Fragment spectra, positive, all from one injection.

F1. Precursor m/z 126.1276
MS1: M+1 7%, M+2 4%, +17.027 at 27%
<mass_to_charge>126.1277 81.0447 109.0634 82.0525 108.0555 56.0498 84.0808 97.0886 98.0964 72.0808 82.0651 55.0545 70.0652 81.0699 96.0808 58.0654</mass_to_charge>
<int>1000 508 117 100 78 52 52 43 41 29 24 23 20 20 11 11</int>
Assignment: The ion is C8H16N+. This scan alone may not settle the call. Elutes at 9.6 min.

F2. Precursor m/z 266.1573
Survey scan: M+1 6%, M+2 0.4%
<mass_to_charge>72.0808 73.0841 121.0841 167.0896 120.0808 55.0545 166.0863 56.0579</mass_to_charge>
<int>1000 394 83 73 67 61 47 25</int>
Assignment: [M+H]+ of C14H20N2O3; probably Valylphenylalanine, CC(C)C(N)C(=O)NC(Cc1ccccc1)C(=O)O or a near isomer. Class: Carboxylic acids and derivatives. What was isolated is the M+1 isotope of that ion. Elutes at 14.0 min.

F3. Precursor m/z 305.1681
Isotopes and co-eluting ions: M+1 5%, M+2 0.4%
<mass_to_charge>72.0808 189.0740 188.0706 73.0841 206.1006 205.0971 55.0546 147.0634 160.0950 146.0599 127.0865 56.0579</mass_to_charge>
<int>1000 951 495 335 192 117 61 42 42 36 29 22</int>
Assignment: [M+H]+ of C16H21N3O3; probably Val-trp, CC(C)C(N)C(=O)NC(Cc1c[nH]c2ccccc12)C(=O)O or a near isomer. Class: Carboxylic acids and derivatives. What was isolated is the M+1 isotope of that ion. Elutes at 14.1 min.

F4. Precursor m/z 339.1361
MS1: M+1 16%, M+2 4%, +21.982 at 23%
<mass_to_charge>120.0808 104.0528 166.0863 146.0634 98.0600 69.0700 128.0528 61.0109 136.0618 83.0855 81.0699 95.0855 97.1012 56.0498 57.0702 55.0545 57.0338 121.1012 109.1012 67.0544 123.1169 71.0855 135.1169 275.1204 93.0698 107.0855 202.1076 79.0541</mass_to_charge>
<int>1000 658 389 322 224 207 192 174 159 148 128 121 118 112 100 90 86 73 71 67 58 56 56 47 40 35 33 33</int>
<label>"C8H10N+" "C4H10NS+" "C9H12NO2+" "C6H12NOS+" "C5H8NO+" "C5H9+" "C6H10NS+" "C2H5S+" "" "C6H11+" "C6H9+" "C7H11+" "C7H13+" "C3H6N+" "C4H9+" "C4H7+" "C3H5O+" "C9H13+" "C8H13+" "C5H7+" "C9H15+" "C5H11+" "C10H15+" "C15H19N2OS+ (CH2O2 + H2O lost)" "C7H9+" "" "" ""</label>
Assignment: [M+H]+ of C16H22N2O4S; probably N-acetyl-methionyl-phenylalanine, CSCCC(NC(C)=O)C(=O)NC(Cc1ccccc1)C(=O)O or a near isomer. Class: Carboxylic acids and derivatives. Elutes at 9.8 min.
Chance of each structure for C16H22N2O4S [M+H]+: N-acetyl-methionyl-phenylalanine, CSCCC(NC(C)=O)C(=O)NC(Cc1ccccc1)C(=O)O (0.74); none of these (0.26)

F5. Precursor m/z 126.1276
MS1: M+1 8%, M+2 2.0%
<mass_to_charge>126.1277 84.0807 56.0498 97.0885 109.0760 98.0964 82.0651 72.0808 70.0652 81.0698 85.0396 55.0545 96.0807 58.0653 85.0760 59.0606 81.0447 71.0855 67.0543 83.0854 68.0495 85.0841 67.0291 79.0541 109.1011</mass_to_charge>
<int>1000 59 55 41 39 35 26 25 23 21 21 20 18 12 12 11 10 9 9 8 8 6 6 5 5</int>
<label>"C8H16N+ precursor" "C5H10N+ (C3H6 lost)" "C3H6N+ (C5H10 lost)" "" "" "C6H12N+ (C2H4 lost)" "C5H8N+ (C3H8 lost)" "C4H10N+ (C4H6 lost)" "C4H8N+ (C4H8 lost)" "C6H9+ (C2H7N lost)" "" "C4H7+ (C4H9N lost)" "C6H10N+ (C2H6 lost)" "C3H8N+ (C5H8 lost)" "" "" "" "C5H11+ (C3H5N lost)" "C5H7+ (C3H9N lost)" "C6H11+ (C2H5N lost)" "C4H6N+ (C4H10 lost)" "" "" "" "C8H13+ (NH3 lost)"</label>
Assignment: Likely formula C8H15N ([M+H]+, ion C8H16N+). Elutes at 7.1 min.

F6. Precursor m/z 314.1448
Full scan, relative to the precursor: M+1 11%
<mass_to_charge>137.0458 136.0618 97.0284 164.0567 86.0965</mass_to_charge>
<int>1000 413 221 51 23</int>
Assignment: Tentative formulas, best first: C12H20N5O5+ 0.88. Top candidate: [M+H]+ of C12H19N5O5. Assuming C12H20N5O5+: main product ions: 164.0567 C6H6N5O+, 137.0458 C5H5N4O+, 136.0618 C5H6N5+, 97.0284 C5H5O2+. Elutes at 13.6 min.

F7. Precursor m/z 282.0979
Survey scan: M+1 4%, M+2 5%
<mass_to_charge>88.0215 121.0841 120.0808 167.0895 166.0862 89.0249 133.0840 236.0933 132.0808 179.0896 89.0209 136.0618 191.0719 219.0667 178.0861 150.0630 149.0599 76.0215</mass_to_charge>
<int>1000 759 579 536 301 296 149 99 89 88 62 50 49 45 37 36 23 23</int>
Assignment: Tentatively 3-phenyl-2-(1,3-thiazolidine-4-carbonylamino)propanoic acid, O=C(O)C(Cc1ccccc1)NC(=O)C1CSCN1 or a related isomer (C13H16N2O3S, [M+H]+). Class: Carboxylic acids and derivatives. What was isolated is the M+1 isotope of that ion. Elutes at 9.7 min.

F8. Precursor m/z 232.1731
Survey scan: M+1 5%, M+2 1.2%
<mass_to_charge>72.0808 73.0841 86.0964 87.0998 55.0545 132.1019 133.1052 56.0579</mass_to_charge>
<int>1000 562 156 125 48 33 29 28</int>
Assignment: Likely formula C11H22N2O3 ([M+H]+, ion C11H23N2O3+). Class: Carboxylic acids and derivatives. What was isolated is the M+1 isotope of that ion. Elutes at 14.2 min.

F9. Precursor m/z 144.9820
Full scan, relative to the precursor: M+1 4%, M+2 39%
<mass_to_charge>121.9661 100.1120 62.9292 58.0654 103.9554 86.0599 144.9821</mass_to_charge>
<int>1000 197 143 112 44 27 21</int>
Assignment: No confident match or formula. Elutes at 9.7 min.

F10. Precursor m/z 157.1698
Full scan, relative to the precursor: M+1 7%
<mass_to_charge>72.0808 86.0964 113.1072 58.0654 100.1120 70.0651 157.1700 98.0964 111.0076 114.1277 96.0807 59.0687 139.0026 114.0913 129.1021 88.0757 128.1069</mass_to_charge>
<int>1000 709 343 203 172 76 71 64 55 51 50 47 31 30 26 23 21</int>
<label>"C4H10N+ (C5H11N lost)" "C5H12N+ (C4H9N lost)" "C6H13N2+ (C3H8 lost)" "C3H8N+ (C6H13N lost)" "C6H14N+ (C3H7N lost)" "C4H8N+ (C5H13N lost)" "C9H21N2+ precursor" "C6H12N+ (C3H9N lost)" "" "C7H16N+ (C2H5N lost)" "" "" "" "" "" "" ""</label>
Assignment: Likely formula C9H20N2 ([M+H]+, ion C9H21N2+). Elutes at 8.5 min.

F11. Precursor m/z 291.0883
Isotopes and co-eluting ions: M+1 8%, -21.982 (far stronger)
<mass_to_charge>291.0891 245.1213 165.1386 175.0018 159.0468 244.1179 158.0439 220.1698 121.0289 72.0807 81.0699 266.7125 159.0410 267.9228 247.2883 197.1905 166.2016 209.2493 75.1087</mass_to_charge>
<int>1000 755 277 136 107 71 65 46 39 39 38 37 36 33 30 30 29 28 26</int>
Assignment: Mass differences fit C5H8O4 to 159.0468. By mass alone: 81.0699 C6H9+, 72.0807 C4H10N+. Elutes at 12.3 min.

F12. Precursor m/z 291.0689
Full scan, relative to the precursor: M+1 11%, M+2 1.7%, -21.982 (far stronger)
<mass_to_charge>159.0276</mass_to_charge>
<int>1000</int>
<label>"C5H4N4NaO+"</label>
Assignment: [M+Na]+ of C10H12N4O5; best candidate, uncertain: Inosine, O=c1nc[nH]c2c1ncn2C1OC(CO)C(O)C1O. Another ion of the same compound would help confirm this. Elutes at 13.6 min.

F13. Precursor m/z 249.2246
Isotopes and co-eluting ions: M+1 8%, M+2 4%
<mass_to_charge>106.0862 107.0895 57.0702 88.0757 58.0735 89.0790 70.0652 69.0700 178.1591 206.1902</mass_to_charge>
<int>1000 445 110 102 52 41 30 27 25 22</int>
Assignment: Likely formula C13H29NO3 ([M+H]+, ion C13H30NO3+). Class: Organonitrogen compounds. What was isolated is the M+1 isotope of that ion. Elutes at 12.0 min.

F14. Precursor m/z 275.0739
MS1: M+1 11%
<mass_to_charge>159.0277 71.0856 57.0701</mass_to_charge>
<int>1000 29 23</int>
<label>"C5H4N4NaO+" "" ""</label>
Assignment: Tentatively Deoxyinosine, O=c1[nH]cnc2c1ncn2C1CC(O)C(CO)O1 or a related isomer (C10H12N4O4, [M+Na]+). Elutes at 12.3 min.
Chance of each structure for C10H12N4O4 [M+Na]+: Deoxyinosine, O=c1[nH]cnc2c1ncn2C1CC(O)C(CO)O1 (0.48); O=c1[nH]cnc2c1ncn2C1OC(CO)CC1O (0.03); none of these (0.49)

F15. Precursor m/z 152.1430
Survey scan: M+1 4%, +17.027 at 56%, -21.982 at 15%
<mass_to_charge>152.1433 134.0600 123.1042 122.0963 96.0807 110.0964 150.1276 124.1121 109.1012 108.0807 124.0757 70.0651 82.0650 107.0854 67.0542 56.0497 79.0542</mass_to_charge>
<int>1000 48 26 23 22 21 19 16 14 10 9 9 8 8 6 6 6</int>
<label>"C10H18N+ precursor" "" "" "C8H12N+ (C2H6 lost)" "C6H10N+ (C4H8 lost)" "C7H12N+ (C3H6 lost)" "" "C8H14N+ (C2H4 lost)" "C8H13+ (C2H5N lost)" "C7H10N+ (C3H8 lost)" "" "C4H8N+ (C6H10 lost)" "C5H8N+ (C5H10 lost)" "C8H11+ (C2H7N lost)" "C5H7+ (C5H11N lost)" "C3H6N+ (C7H12 lost)" "C6H7+ (C4H11N lost)"</label>
Assignment: Ion formula probably C10H18N+. Elutes at 12.2 min.

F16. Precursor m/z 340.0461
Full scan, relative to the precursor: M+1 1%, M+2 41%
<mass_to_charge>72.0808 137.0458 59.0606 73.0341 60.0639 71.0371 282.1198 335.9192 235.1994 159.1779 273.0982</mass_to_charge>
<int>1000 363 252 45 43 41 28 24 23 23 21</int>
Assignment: By mass alone: 137.0458 C5H5N4O+, 72.0808 C4H10N+, 59.0606 C2H7N2+. Tentative formulas, best first: C12H12Cl2N7O+ 0.16. Elutes at 13.6 min.

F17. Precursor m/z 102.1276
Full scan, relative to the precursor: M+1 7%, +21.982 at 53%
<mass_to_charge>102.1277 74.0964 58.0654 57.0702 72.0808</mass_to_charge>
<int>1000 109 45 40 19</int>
<label>"C6H16N+ precursor" "C4H12N+ (C2H4 lost)" "C3H8N+ (C3H8 lost)" "C4H9+ (C2H7N lost)" "C4H10N+ (C2H6 lost)"</label>
Assignment: Likely formula C6H15N ([M+H]+, ion C6H16N+). Class: Organonitrogen compounds. Elutes at 8.3 min.
Chance of each structure for C6H15N [M+H]+: Triethylamine, CCN(CC)CC (0.44); none of these (0.56)

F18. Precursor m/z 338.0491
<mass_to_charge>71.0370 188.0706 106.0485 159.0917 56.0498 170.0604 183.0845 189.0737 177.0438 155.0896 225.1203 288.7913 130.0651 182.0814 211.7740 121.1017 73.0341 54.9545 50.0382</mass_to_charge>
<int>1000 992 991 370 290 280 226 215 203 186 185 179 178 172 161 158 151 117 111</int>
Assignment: By mass alone: 130.0651 C9H8N+, 121.1017 C9H13+, 56.0498 C3H6N+. Often a marker: 130.0651 (indole methylene); isomers are possible. Elutes at 13.6 min.

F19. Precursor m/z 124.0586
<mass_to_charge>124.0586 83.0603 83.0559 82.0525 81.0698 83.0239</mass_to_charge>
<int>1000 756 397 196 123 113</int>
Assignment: No confident match or formula. The spectrum may be mixed. Elutes at 7.4 min.

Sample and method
Organism or sample type: Mus musculus
MS platform: Thermo Exactive Plus Orbitrap
Genotype: wild type
Method: HILIC, positive mode
Time: 9 h
Material: bone marrow-derived macrophages
Treatment: cystine starvation
This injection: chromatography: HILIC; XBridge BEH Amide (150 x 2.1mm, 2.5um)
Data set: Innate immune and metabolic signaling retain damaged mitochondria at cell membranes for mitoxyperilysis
